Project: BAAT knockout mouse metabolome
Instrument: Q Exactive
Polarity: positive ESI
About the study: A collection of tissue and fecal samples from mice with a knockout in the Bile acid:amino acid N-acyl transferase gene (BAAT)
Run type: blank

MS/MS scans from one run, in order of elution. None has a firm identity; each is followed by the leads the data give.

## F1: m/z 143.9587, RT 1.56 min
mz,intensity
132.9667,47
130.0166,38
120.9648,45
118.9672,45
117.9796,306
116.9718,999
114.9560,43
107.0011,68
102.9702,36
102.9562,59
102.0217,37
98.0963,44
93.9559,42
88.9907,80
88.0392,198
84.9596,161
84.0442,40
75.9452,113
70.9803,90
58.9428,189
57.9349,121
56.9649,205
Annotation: Reads as inorganic or metal-containing ion.

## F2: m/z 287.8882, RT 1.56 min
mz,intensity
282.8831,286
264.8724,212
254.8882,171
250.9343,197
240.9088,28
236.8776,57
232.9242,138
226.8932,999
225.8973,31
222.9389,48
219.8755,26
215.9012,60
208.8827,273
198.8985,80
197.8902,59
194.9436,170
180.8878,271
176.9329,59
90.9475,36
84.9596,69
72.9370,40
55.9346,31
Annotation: Reads as inorganic or metal-containing ion.

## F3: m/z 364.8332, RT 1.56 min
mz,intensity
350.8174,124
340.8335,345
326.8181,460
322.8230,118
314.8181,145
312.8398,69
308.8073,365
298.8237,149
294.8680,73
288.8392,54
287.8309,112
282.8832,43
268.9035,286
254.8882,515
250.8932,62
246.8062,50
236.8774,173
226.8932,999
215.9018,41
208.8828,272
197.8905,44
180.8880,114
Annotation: Reads as inorganic or metal-containing ion.
